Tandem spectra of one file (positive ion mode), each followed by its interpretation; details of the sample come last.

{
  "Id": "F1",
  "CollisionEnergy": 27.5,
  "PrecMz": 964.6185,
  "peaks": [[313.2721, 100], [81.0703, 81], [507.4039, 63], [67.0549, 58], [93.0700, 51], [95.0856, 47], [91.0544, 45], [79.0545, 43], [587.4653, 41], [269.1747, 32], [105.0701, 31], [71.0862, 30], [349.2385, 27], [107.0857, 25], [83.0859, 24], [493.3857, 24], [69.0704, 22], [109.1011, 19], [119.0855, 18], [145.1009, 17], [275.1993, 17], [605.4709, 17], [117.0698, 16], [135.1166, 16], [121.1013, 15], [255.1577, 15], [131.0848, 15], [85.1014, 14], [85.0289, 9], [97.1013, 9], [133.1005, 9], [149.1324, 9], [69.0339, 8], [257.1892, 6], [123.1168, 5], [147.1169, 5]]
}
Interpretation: Small ions: 149.1324 C11H17+, 147.1169 C11H15+, 145.1009 C11H13+, 135.1166 C10H15+, 133.1005 C10H13+, 123.1168 C9H15+, 121.1013 C9H13+, 119.0855 C9H11+, 117.0698 C9H9+, 109.1011 C8H13+, 107.0857 C8H11+, 105.0701 C8H9+, 97.1013 C7H13+, 95.0856 C7H11+, 93.0700 C7H9+, 91.0544 C7H7+, 85.1014 C6H13+, 83.0859 C6H11+, 81.0703 C6H9+, 79.0545 C6H7+, 69.0704 C5H9+, 69.0339 C4H5O+. Possible markers: 91.0544 (benzyl or tropylium).

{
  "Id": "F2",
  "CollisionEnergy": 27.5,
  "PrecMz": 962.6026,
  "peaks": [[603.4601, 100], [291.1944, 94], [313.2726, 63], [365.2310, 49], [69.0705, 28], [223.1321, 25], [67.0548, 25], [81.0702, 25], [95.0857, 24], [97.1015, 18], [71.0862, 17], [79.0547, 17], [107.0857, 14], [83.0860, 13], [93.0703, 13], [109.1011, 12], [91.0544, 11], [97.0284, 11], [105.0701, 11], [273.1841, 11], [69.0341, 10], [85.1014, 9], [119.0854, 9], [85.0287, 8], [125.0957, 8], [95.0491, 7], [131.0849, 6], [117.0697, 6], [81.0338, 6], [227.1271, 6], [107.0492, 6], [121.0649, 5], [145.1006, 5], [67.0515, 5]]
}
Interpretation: Ion formula probably C49H88NO17+.
Peaks: m/z 603.4601 C37H63O6+; m/z 365.2310 C21H33O5+; m/z 313.2726 C19H37O3+; m/z 291.1944 C18H27O3+; m/z 273.1841 C18H25O2+; m/z 227.1271 C12H19O4+; m/z 223.1321 C13H19O3+; m/z 145.1006 C11H13+; m/z 131.0849 C10H11+; m/z 125.0957 C8H13O+; m/z 121.0649 C8H9O+; m/z 119.0854 C9H11+; m/z 117.0697 C9H9+; m/z 109.1011 C8H13+; m/z 107.0857 C8H11+; m/z 107.0492 C7H7O+; m/z 105.0701 C8H9+; m/z 97.1015 C7H13+; m/z 97.0284 C5H5O2+; m/z 95.0857 C7H11+; m/z 95.0491 C6H7O+; m/z 93.0703 C7H9+; m/z 91.0544 C7H7+; m/z 85.1014 C6H13+; m/z 85.0287 C4H5O2+; m/z 83.0860 C6H11+; m/z 81.0702 C6H9+; m/z 81.0338 C5H5O+; m/z 79.0547 C6H7+; m/z 71.0862 C5H11+; m/z 69.0705 C5H9+; m/z 69.0341 C4H5O+; m/z 67.0548 C5H7+

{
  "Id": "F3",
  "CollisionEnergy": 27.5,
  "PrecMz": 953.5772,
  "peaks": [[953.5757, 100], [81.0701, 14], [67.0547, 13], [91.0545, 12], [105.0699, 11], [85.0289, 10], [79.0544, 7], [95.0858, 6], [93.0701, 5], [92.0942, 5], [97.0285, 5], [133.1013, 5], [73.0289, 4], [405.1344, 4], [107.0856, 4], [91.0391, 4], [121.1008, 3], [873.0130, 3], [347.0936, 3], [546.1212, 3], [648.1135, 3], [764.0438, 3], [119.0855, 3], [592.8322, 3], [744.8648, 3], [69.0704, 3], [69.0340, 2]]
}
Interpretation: Small ions: 133.1013 C10H13+, 121.1008 C9H13+, 119.0855 C9H11+, 107.0856 C8H11+, 105.0699 C8H9+, 97.0285 C5H5O2+, 95.0858 C7H11+, 93.0701 C7H9+, 91.0545 C7H7+, 91.0391 C3H7O3+, 85.0289 C4H5O2+, 81.0701 C6H9+, 79.0544 C6H7+, 73.0289 C3H5O2+, 69.0704 C5H9+, 67.0547 C5H7+. Possible markers: 91.0545 (benzyl or tropylium).

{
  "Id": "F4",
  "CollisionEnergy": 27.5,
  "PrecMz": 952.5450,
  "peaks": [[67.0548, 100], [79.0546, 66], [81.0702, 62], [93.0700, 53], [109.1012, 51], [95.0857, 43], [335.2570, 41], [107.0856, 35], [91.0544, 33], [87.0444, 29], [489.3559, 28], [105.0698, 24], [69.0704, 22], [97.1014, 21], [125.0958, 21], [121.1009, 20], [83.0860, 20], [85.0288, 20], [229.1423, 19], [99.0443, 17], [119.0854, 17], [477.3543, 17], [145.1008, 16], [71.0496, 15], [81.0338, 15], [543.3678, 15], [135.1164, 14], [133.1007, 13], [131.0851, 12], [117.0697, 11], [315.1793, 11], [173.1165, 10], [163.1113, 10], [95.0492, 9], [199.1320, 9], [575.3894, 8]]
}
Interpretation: Small ions: 163.1113 C11H15O+, 145.1008 C11H13+, 135.1164 C10H15+, 133.1007 C10H13+, 131.0851 C10H11+, 125.0958 C8H13O+, 121.1009 C9H13+, 119.0854 C9H11+, 117.0697 C9H9+, 109.1012 C8H13+, 107.0856 C8H11+, 105.0698 C8H9+, 99.0443 C5H7O2+, 97.1014 C7H13+, 95.0857 C7H11+, 95.0492 C6H7O+, 93.0700 C7H9+, 91.0544 C7H7+, 87.0444 C4H7O2+, 85.0288 C4H5O2+, 83.0860 C6H11+, 81.0702 C6H9+, 81.0338 C5H5O+, 79.0546 C6H7+, 71.0496 C4H7O+. Possible markers: 91.0544 (benzyl or tropylium). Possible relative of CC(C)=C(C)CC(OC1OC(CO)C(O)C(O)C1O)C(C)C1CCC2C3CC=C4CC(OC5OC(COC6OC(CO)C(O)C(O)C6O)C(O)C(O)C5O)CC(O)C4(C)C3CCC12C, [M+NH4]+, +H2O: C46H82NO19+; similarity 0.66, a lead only.

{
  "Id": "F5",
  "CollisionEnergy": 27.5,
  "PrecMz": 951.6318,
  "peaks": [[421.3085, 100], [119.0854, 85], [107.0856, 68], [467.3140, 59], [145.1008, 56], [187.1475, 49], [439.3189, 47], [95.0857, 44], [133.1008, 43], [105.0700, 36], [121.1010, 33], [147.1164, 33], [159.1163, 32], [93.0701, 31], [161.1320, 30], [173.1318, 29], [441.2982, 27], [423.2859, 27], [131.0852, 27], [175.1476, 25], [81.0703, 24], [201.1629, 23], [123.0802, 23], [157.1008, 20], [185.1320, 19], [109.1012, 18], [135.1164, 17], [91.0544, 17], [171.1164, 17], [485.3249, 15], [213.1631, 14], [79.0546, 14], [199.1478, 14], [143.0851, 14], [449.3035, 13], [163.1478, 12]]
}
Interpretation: Small ions: 173.1318 C13H17+, 171.1164 C13H15+, 163.1478 C12H19+, 161.1320 C12H17+, 159.1163 C12H15+, 157.1008 C12H13+, 147.1164 C11H15+, 145.1008 C11H13+, 143.0851 C11H11+, 135.1164 C10H15+, 133.1008 C10H13+, 131.0852 C10H11+, 123.0802 C8H11O+, 121.1010 C9H13+, 119.0854 C9H11+, 109.1012 C8H13+, 107.0856 C8H11+, 105.0700 C8H9+, 95.0857 C7H11+, 93.0701 C7H9+, 91.0544 C7H7+, 81.0703 C6H9+, 79.0546 C6H7+. Possible markers: 91.0544 (benzyl or tropylium).

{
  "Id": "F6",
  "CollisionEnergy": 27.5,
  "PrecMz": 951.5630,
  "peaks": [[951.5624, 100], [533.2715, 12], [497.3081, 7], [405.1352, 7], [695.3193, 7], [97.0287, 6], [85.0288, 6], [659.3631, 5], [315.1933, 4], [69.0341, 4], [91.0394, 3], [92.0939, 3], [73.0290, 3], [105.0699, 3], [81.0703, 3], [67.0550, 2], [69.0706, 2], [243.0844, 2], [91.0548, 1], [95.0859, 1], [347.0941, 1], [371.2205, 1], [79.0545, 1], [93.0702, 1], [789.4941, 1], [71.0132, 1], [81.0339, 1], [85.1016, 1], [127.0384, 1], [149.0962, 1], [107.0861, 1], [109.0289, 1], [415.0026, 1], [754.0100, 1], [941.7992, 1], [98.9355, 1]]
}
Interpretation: Small ions: 149.0962 C10H13O+, 109.0289 C6H5O2+, 105.0699 C8H9+, 97.0287 C5H5O2+, 95.0859 C7H11+, 93.0702 C7H9+, 91.0394 C3H7O3+, 85.1016 C6H13+, 85.0288 C4H5O2+, 81.0703 C6H9+, 81.0339 C5H5O+, 79.0545 C6H7+, 71.0132 C3H3O2+.

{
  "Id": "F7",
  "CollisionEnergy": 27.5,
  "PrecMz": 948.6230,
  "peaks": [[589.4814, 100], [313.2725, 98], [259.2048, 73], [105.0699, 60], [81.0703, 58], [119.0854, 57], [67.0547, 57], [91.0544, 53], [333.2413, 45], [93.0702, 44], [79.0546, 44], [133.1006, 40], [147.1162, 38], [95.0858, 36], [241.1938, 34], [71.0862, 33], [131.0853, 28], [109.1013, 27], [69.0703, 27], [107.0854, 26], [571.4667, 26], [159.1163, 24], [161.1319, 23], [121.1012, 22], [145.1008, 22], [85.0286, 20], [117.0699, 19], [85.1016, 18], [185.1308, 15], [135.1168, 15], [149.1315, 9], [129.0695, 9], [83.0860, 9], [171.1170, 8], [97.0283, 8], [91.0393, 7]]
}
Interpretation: Small ions: 171.1170 C13H15+, 161.1319 C12H17+, 159.1163 C12H15+, 147.1162 C11H15+, 145.1008 C11H13+, 135.1168 C10H15+, 133.1006 C10H13+, 131.0853 C10H11+, 129.0695 C10H9+, 121.1012 C9H13+, 119.0854 C9H11+, 117.0699 C9H9+, 109.1013 C8H13+, 107.0854 C8H11+, 105.0699 C8H9+, 97.0283 C5H5O2+, 95.0858 C7H11+, 93.0702 C7H9+, 91.0544 C7H7+, 91.0393 C3H7O3+, 85.1016 C6H13+, 85.0286 C4H5O2+, 83.0860 C6H11+, 81.0703 C6H9+, 79.0546 C6H7+, 69.0703 C5H9+, 67.0547 C5H7+. Possible markers: 91.0544 (benzyl or tropylium).

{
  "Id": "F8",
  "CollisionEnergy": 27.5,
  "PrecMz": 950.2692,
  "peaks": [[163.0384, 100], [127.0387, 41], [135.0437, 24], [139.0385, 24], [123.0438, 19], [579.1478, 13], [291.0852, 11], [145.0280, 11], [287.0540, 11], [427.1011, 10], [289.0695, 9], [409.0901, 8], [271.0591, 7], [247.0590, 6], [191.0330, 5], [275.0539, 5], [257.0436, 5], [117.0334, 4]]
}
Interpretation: Ion formula probably C46H48NO21+.
Peaks: m/z 579.1478 C30H27O12+; m/z 427.1011 C22H19O9+; m/z 409.0901 C22H17O8+; m/z 291.0852 C15H15O6+; m/z 289.0695 C15H13O6+; m/z 287.0540 C15H11O6+; m/z 275.0539 C14H11O6+; m/z 271.0591 C15H11O5+; m/z 257.0436 C14H9O5+; m/z 247.0590 C13H11O5+; m/z 191.0330 C10H7O4+; m/z 163.0384 C9H7O3+; m/z 145.0280 C9H5O2+; m/z 139.0385 C7H7O3+; m/z 135.0437 C8H7O2+; m/z 127.0387 C6H7O3+; m/z 123.0438 C7H7O2+; m/z 117.0334 C8H5O+

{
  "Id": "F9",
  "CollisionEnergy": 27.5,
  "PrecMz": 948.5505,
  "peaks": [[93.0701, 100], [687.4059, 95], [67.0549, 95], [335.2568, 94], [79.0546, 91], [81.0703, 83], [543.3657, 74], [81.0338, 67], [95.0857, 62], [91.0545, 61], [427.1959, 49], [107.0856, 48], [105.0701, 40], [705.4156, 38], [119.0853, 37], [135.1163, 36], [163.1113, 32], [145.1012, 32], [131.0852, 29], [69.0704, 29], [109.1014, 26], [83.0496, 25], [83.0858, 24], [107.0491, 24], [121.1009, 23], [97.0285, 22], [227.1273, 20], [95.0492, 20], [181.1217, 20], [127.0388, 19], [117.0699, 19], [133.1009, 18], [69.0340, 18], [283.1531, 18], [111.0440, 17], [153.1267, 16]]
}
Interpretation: Small ions: 163.1113 C11H15O+, 145.1012 C11H13+, 135.1163 C10H15+, 133.1009 C10H13+, 131.0852 C10H11+, 127.0388 C6H7O3+, 121.1009 C9H13+, 119.0853 C9H11+, 117.0699 C9H9+, 111.0440 C6H7O2+, 109.1014 C8H13+, 107.0856 C8H11+, 107.0491 C7H7O+, 105.0701 C8H9+, 97.0285 C5H5O2+, 95.0857 C7H11+, 95.0492 C6H7O+, 93.0701 C7H9+, 91.0545 C7H7+, 83.0858 C6H11+, 83.0496 C5H7O+, 81.0703 C6H9+, 81.0338 C5H5O+, 79.0546 C6H7+. Possible markers: 91.0545 (benzyl or tropylium).

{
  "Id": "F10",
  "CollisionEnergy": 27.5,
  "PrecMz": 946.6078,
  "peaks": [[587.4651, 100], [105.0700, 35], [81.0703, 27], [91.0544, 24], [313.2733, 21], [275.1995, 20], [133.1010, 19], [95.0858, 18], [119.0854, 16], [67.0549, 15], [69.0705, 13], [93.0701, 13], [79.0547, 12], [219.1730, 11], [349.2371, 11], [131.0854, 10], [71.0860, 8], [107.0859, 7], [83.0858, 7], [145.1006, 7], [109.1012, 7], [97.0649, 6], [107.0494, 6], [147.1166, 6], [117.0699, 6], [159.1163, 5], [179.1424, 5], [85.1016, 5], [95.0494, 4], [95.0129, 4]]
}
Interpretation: Small ions: 159.1163 C12H15+, 147.1166 C11H15+, 145.1006 C11H13+, 133.1010 C10H13+, 131.0854 C10H11+, 119.0854 C9H11+, 117.0699 C9H9+, 109.1012 C8H13+, 107.0859 C8H11+, 107.0494 C7H7O+, 105.0700 C8H9+, 97.0649 C6H9O+, 95.0858 C7H11+, 93.0701 C7H9+, 91.0544 C7H7+, 85.1016 C6H13+, 83.0858 C6H11+, 81.0703 C6H9+, 79.0547 C6H7+, 71.0860 C5H11+. Possible markers: 91.0544 (benzyl or tropylium).

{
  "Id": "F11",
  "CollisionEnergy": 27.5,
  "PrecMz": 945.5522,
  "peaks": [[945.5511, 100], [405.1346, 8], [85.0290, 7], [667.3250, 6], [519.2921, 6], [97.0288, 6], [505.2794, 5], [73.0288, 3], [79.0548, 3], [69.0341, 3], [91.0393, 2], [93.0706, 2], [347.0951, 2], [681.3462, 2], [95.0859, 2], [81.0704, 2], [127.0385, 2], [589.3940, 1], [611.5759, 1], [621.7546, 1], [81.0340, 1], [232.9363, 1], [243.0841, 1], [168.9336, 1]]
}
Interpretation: Small ions: 127.0385 C6H7O3+, 97.0288 C5H5O2+, 95.0859 C7H11+, 91.0393 C3H7O3+, 81.0704 C6H9+, 73.0288 C3H5O2+.

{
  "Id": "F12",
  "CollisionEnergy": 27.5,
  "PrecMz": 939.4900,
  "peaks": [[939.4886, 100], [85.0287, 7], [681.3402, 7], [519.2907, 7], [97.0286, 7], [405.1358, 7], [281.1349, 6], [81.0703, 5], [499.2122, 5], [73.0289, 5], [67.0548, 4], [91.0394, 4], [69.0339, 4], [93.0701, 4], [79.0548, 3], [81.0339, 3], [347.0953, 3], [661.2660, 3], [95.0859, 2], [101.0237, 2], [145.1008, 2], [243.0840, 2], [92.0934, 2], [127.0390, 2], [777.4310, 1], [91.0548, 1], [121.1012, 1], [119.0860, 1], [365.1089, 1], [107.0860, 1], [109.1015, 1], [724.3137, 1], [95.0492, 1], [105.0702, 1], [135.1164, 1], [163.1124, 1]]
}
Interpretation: C46H76NaO18+; most likely C46H76O18 as [M+Na]+. No structure assigned.
Peaks: m/z 939.4886 C46H76NaO18+ (precursor); m/z 661.2660 C28H46NaO16+; m/z 519.2907 C27H44NaO8+; m/z 499.2122 C31H31O6+; m/z 405.1358 C15H26NaO11+; m/z 347.0953 C12H20NaO10+; m/z 281.1349 C13H22NaO5+; m/z 243.0840 C9H16NaO6+; m/z 163.1124 C11H15O+; m/z 145.1008 C11H13+; m/z 135.1164 C10H15+; m/z 127.0390 C6H7O3+; m/z 121.1012 C9H13+; m/z 119.0860 C9H11+; m/z 109.1015 C8H13+; m/z 107.0860 C8H11+; m/z 105.0702 C8H9+; m/z 101.0237 C4H5O3+; m/z 97.0286 C5H5O2+; m/z 95.0859 C7H11+; m/z 95.0492 C6H7O+; m/z 93.0701 C7H9+; m/z 91.0548 C7H7+; m/z 91.0394 C3H7O3+; m/z 85.0287 C4H5O2+; m/z 81.0703 C6H9+; m/z 81.0339 C5H5O+; m/z 79.0548 C6H7+; m/z 73.0289 C3H5O2+; m/z 69.0339 C4H5O+; m/z 67.0548 C5H7+

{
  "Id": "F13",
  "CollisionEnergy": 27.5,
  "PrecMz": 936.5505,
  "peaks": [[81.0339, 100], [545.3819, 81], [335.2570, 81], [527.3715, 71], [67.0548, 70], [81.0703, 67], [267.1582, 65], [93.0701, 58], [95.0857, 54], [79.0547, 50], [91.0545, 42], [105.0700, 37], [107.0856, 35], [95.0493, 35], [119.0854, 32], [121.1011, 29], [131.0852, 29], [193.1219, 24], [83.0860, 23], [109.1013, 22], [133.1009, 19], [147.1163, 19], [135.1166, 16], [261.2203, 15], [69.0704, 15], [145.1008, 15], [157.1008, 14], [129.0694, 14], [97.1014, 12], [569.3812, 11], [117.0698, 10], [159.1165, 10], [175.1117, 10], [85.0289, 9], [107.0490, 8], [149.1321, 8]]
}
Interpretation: Small ions: 159.1165 C12H15+, 157.1008 C12H13+, 149.1321 C11H17+, 147.1163 C11H15+, 145.1008 C11H13+, 135.1166 C10H15+, 133.1009 C10H13+, 131.0852 C10H11+, 129.0694 C10H9+, 121.1011 C9H13+, 119.0854 C9H11+, 117.0698 C9H9+, 109.1013 C8H13+, 107.0856 C8H11+, 107.0490 C7H7O+, 105.0700 C8H9+, 97.1014 C7H13+, 95.0857 C7H11+, 95.0493 C6H7O+, 93.0701 C7H9+, 91.0545 C7H7+, 85.0289 C4H5O2+, 83.0860 C6H11+, 81.0703 C6H9+, 81.0339 C5H5O+, 79.0547 C6H7+. Possible markers: 91.0545 (benzyl or tropylium).

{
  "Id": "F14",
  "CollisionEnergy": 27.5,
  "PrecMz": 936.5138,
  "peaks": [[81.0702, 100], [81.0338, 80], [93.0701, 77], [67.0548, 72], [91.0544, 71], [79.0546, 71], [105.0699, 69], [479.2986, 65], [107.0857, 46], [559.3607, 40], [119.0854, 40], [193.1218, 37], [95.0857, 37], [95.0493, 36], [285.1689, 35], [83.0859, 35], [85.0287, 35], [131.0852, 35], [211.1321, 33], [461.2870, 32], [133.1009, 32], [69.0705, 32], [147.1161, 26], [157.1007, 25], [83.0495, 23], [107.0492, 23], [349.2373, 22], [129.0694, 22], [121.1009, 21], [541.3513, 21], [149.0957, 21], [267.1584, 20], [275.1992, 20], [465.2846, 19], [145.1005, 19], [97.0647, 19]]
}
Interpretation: Ion formula probably C45H78NO19+.
Peaks: m/z 559.3607 C33H51O7+; m/z 479.2986 C27H43O7+; m/z 465.2846 C26H41O7+; m/z 349.2373 C21H33O4+; m/z 285.1689 C15H25O5+; m/z 267.1584 C15H23O4+; m/z 211.1321 C12H19O3+; m/z 193.1218 C12H17O2+; m/z 157.1007 C12H13+; m/z 149.0957 C10H13O+; m/z 147.1161 C11H15+; m/z 145.1005 C11H13+; m/z 133.1009 C10H13+; m/z 131.0852 C10H11+; m/z 129.0694 C10H9+; m/z 121.1009 C9H13+; m/z 119.0854 C9H11+; m/z 107.0857 C8H11+; m/z 107.0492 C7H7O+; m/z 105.0699 C8H9+; m/z 97.0647 C6H9O+; m/z 95.0857 C7H11+; m/z 95.0493 C6H7O+; m/z 93.0701 C7H9+; m/z 91.0544 C7H7+; m/z 85.0287 C4H5O2+; m/z 83.0859 C6H11+; m/z 83.0495 C5H7O+; m/z 81.0702 C6H9+; m/z 81.0338 C5H5O+; m/z 79.0546 C6H7+; m/z 69.0705 C5H9+; m/z 67.0548 C5H7+

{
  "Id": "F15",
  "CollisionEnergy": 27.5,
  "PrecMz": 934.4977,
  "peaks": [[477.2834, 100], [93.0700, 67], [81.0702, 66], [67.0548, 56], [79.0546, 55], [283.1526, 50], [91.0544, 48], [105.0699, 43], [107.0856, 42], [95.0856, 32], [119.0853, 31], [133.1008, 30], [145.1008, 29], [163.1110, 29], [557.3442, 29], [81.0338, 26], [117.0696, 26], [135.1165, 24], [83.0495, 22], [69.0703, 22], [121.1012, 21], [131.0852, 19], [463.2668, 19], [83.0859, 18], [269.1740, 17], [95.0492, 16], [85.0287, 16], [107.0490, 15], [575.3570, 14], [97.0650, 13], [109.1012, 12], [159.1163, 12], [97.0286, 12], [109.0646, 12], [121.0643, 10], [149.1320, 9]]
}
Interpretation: Ion formula probably C45H76NO19+.
Peaks: m/z 575.3570 C33H51O8+; m/z 477.2834 C27H41O7+; m/z 269.1740 C15H25O4+; m/z 163.1110 C11H15O+; m/z 159.1163 C12H15+; m/z 149.1320 C11H17+; m/z 145.1008 C11H13+; m/z 135.1165 C10H15+; m/z 133.1008 C10H13+; m/z 131.0852 C10H11+; m/z 121.1012 C9H13+; m/z 121.0643 C8H9O+; m/z 119.0853 C9H11+; m/z 117.0696 C9H9+; m/z 109.1012 C8H13+; m/z 109.0646 C7H9O+; m/z 107.0856 C8H11+; m/z 107.0490 C7H7O+; m/z 105.0699 C8H9+; m/z 97.0650 C6H9O+; m/z 97.0286 C5H5O2+; m/z 95.0856 C7H11+; m/z 95.0492 C6H7O+; m/z 93.0700 C7H9+; m/z 91.0544 C7H7+; m/z 85.0287 C4H5O2+; m/z 83.0859 C6H11+; m/z 83.0495 C5H7O+; m/z 81.0702 C6H9+; m/z 81.0338 C5H5O+; m/z 79.0546 C6H7+; m/z 69.0703 C5H9+; m/z 67.0548 C5H7+

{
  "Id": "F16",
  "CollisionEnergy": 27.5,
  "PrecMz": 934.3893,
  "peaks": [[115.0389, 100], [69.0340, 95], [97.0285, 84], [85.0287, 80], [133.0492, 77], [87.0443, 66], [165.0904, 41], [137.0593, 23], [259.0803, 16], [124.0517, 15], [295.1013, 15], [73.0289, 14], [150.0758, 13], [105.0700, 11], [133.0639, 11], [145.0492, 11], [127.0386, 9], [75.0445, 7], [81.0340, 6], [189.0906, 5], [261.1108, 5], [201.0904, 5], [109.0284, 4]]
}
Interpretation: Ion formula probably C42H64NO22+.
Peaks: m/z 295.1013 C11H19O9+; m/z 259.0803 C11H15O7+; m/z 201.0904 C13H13O2+; m/z 189.0906 C12H13O2+; m/z 165.0904 C10H13O2+; m/z 150.0758 C5H12NO4+; m/z 145.0492 C6H9O4+; m/z 137.0593 C8H9O2+; m/z 133.0639 C9H9O+; m/z 133.0492 C5H9O4+; m/z 127.0386 C6H7O3+; m/z 124.0517 C7H8O2+•; m/z 115.0389 C5H7O3+; m/z 109.0284 C6H5O2+; m/z 105.0700 C8H9+; m/z 97.0285 C5H5O2+; m/z 87.0443 C4H7O2+; m/z 85.0287 C4H5O2+; m/z 81.0340 C5H5O+; m/z 75.0445 C3H7O2+; m/z 73.0289 C3H5O2+; m/z 69.0340 C4H5O+

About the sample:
Species named by the depositors: Nerium oleander
Acquired on: Q Exactive
Title: Reference metabolome of Nerium oleander, several tissues, redundant spectra removed
